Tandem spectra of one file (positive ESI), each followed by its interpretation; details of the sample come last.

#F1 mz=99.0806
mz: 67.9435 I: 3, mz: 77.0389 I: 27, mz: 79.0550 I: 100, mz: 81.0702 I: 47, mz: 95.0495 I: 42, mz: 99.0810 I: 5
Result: Ion C6H11O+, likely [M+H]+ of C6H10O; structure open. tR 1.1 min.

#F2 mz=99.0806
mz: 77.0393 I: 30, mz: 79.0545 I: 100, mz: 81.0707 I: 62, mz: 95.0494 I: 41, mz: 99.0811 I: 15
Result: Ion C6H11O+, likely [M+H]+ of C6H10O; structure open. tR 1.2 min.

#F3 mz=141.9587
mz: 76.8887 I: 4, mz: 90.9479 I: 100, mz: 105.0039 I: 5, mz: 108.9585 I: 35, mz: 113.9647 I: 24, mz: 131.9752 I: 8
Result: Likely inorganic or metal-containing ion. Estimated probability 0.80. tR 0.1 min.

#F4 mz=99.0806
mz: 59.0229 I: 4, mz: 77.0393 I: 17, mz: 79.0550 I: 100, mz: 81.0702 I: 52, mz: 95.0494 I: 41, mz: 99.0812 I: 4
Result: Ion C6H11O+, likely [M+H]+ of C6H10O; structure open. tR 1.4 min.

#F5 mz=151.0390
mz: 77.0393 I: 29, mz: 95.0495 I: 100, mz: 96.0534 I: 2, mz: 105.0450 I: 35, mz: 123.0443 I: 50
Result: Ion C8H7O3+, likely [M+H]+ of C8H6O3; structure open. Estimated probability 0.78. tR 0.8 min.
Peaks: 123.0443: C7H7O2+ (CO lost); 95.0495: C6H7O+ (C2O2 lost); 77.0393: C6H5+ (C2H2O3 lost)

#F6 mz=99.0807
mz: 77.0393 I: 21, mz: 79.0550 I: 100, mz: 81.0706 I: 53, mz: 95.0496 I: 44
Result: Ion C6H11O+, likely [M+H]+ of C6H10O; structure open. tR 0.6 min.

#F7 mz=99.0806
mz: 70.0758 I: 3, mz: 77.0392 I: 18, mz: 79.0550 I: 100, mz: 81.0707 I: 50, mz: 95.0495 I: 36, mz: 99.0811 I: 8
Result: Ion C6H11O+, likely [M+H]+ of C6H10O; structure open. tR 1.5 min.

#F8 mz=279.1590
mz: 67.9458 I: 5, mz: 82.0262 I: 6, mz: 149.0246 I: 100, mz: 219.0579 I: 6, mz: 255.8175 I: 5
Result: Ion C16H23O4+, likely [M+H]+ of C16H22O4; structure open. Likely class: Benzene and substituted derivatives. Estimated probability 0.78. tR 0.2 min.
Possible structures for C16H22O4 [M+H]+ (probability): 27% Dibutyl phthalate, CCCCOC(=O)c1ccccc1C(=O)OCCCC; 9% Diisobutyl phthalate, CC(C)COC(=O)c1ccccc1C(=O)OCC(C)C; 7% Octyl hydrogen phthalate, CCCCCCCCOC(=O)c1ccccc1C(=O)O; 3% 2-Methyl butyl propyl phthalate, CCCOC(=O)c1ccccc1C(=O)OCC(C)CC; 54% other
Peaks: 149.0246: C8H5O3+

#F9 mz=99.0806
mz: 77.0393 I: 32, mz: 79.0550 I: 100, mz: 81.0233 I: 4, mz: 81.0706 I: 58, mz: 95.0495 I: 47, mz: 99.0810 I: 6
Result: Ion C6H11O+, likely [M+H]+ of C6H10O; structure open. tR 1.2 min.

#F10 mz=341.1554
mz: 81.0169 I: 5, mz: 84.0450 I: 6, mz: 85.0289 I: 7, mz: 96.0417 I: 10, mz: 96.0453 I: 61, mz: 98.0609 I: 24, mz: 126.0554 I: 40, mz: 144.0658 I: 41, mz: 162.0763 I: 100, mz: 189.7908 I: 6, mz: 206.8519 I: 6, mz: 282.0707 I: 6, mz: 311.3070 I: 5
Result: [M+H]+ of C12H24N2O9; a weak lead is beta-GlcpN-(1->3)-GlcpN, NC1C(OC2C(N)C(O)OC(CO)C2O)OC(CO)C(O)C1O or something close to it. Likely class: Organooxygen compounds. Estimated probability 0.51. tR 0.5 min.
Possible structures for C12H24N2O9 [M+H]+ (probability): 30% Glycan Chitobiose, NC1C(OC2C(CO)OC(O)C(N)C2O)OC(CO)C(O)C1O; 11% lactosediamine, NC(C=O)C(O)C(OC1OC(CO)C(O)C(O)C1N)C(O)CO; 6% beta-GlcpN-(1->3)-GlcpN, NC1C(OC2C(N)C(O)OC(CO)C2O)OC(CO)C(O)C1O; 4% beta-GlcN-(1->6)-GlcN, NC1C(O)OC(COC2OC(CO)C(O)C(O)C2N)C(O)C1O; 49% other
Peaks: 162.0763: C6H12NO4+; 144.0658: C6H10NO3+; 126.0554: C6H8NO2+; 98.0609: C5H8NO+; 96.0453: C5H6NO+; 85.0289: C4H5O2+; 84.0450: C4H6NO+

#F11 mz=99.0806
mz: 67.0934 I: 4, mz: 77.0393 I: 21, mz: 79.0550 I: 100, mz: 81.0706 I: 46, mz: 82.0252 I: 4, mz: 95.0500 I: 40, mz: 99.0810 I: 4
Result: Ion C6H11O+, likely [M+H]+ of C6H10O; structure open. tR 0.1 min.

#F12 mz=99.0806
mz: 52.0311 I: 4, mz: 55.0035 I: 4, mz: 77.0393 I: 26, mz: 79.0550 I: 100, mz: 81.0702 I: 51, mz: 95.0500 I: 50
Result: Ion C6H11O+, likely [M+H]+ of C6H10O; structure open. tR 1.0 min.

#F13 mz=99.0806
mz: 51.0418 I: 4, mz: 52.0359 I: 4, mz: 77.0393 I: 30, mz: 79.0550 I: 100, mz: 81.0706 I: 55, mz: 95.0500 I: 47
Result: Ion C6H11O+, likely [M+H]+ of C6H10O; structure open. tR 1.0 min.

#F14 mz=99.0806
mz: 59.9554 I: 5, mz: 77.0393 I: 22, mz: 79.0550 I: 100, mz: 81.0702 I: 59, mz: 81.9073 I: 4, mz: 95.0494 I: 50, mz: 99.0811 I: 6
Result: Ion C6H11O+, likely [M+H]+ of C6H10O; structure open. tR 0.2 min.

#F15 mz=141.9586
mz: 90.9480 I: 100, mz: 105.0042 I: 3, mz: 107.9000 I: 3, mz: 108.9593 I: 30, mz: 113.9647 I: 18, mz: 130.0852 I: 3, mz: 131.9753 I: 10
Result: Likely inorganic or metal-containing ion. Estimated probability 0.80. tR 0.4 min.

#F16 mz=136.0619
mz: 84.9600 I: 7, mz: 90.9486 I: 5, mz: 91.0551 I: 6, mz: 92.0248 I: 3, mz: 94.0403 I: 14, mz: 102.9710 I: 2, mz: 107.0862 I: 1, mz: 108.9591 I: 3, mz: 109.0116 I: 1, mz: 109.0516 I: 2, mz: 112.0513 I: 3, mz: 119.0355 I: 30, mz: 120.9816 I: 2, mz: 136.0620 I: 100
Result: Ion formula C5H6N5+; adduct and structure open. This scan alone may not settle the call. Estimated probability 0.94. tR 1.2 min.
Peaks: 136.0620: C5H6N5+ precursor; 119.0355: C5H3N4+ (NH3 lost); 109.0516: C4H5N4+ (HCN lost); 94.0403: C4H4N3+ (CH2N2 lost); 92.0248: C4H2N3+ (CH4N2 lost)

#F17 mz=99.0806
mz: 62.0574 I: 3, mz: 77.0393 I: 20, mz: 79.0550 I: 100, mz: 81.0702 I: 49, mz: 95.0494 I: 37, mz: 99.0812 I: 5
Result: Ion C6H11O+, likely [M+H]+ of C6H10O; structure open. tR 1.6 min.

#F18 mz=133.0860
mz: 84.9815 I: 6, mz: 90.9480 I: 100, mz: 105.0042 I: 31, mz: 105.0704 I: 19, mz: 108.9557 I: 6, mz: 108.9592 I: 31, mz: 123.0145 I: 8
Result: Tentative composition C6H13O3+. Much of the strong signal is not assigned to this ion. tR 0.2 min.

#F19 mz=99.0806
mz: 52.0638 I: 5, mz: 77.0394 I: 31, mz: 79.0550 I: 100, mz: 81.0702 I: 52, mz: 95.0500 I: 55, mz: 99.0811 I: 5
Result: Ion C6H11O+, likely [M+H]+ of C6H10O; structure open. tR 1.3 min.

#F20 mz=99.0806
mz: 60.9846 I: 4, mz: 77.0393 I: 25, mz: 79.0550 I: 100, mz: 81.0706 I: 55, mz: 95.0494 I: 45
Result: Ion C6H11O+, likely [M+H]+ of C6H10O; structure open. tR 0.5 min.

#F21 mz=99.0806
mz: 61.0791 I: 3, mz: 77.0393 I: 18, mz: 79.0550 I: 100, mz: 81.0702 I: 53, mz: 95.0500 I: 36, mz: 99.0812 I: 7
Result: Ion C6H11O+, likely [M+H]+ of C6H10O; structure open. tR 1.4 min.

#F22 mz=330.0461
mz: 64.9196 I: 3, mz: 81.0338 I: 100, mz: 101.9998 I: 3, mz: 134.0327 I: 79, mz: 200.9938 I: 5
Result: Tentatively 2'-deoxycytidine 5'-monophosphate, Nc1ccn(C2CC(O)C(COP(=O)(O)O)O2)c(=O)n1 (C9H14N3O7P, [M+Na]+). Likely class: Pyrimidine nucleotides. Estimated probability 0.64. tR 1.1 min.
Possible structures for C9H14N3O7P [M+Na]+ (probability): 64% 2'-deoxycytidine 5'-monophosphate, Nc1ccn(C2CC(O)C(COP(=O)(O)O)O2)c(=O)n1; 36% other
Peaks: 200.9938: C5H7NaO5P+; 134.0327: C4H5N3NaO+; 81.0338: C5H5O+

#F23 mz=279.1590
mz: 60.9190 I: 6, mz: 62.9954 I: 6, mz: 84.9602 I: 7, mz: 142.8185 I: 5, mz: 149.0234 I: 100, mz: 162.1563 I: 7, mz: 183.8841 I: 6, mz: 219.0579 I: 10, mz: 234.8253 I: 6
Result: Ion C16H23O4+, likely [M+H]+ of C16H22O4; structure open. Estimated probability 0.96. tR 0.5 min.
Possible structures for C16H22O4 [M+H]+ (probability): 30% Dibutyl phthalate, CCCCOC(=O)c1ccccc1C(=O)OCCCC; 8% Diisobutyl phthalate, CC(C)COC(=O)c1ccccc1C(=O)OCC(C)C; 62% other
Peaks: 149.0234: C8H5O3+

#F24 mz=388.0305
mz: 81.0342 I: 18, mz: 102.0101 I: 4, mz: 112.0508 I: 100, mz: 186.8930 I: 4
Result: [M+H]+ of C9H15N3O10P2; a weak lead is 2'-Deoxycytidine 3',5'-diphosphate, Nc1ccn(C2CC(OP(=O)(O)O)C(COP(=O)(O)O)O2)c(=O)n1 or something close to it. Estimated probability 0.51. tR 1.1 min.
Possible structures for C9H15N3O10P2 [M+H]+ (probability): 30% 2'-deoxycytidine 5'-diphosphate, Nc1ccn(C2CC(O)C(COP(=O)(O)OP(=O)(O)O)O2)c(=O)n1; 17% 2'-Deoxycytidine 3',5'-diphosphate, Nc1ccn(C2CC(OP(=O)(O)O)C(COP(=O)(O)O)O2)c(=O)n1; 5% CC1OC(n2ccc(N)nc2=O)C(O)C1OP(=O)(O)OP(=O)(O)O; 4% Nc1ccn(C2OC(COP(=O)(O)OP(=O)(O)O)CC2O)c(=O)n1 (in silico); 44% other
Peaks: 112.0508: C4H6N3O+; 81.0342: C5H5O+

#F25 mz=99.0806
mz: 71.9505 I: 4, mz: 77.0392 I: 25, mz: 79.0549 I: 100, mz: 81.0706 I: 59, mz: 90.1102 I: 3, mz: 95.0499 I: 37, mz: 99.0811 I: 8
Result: Ion C6H11O+, likely [M+H]+ of C6H10O; structure open. tR 0.6 min.

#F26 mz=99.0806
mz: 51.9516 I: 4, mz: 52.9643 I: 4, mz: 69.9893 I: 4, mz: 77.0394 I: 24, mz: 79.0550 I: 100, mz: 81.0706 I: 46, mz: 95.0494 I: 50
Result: Ion C6H11O+, likely [M+H]+ of C6H10O; structure open. tR 0.2 min.

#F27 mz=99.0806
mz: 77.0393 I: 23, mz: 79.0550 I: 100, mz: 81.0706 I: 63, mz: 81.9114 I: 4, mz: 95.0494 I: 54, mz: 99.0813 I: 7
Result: Ion C6H11O+, likely [M+H]+ of C6H10O; structure open. tR 0.3 min.

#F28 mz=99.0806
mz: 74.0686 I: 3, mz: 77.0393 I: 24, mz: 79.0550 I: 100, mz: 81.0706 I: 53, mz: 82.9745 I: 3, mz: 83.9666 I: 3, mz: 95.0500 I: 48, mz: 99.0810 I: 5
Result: Ion C6H11O+, likely [M+H]+ of C6H10O; structure open. tR 0.3 min.

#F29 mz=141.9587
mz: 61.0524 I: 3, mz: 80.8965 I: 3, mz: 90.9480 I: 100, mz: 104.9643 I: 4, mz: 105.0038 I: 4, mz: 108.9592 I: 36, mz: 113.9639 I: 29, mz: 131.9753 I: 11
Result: Likely inorganic or metal-containing ion. Estimated probability 0.80. tR 0.4 min.

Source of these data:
Instrument: Thermo Fusion
Run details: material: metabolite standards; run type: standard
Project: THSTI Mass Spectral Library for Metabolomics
Keywords: metabolomics, standards
Repository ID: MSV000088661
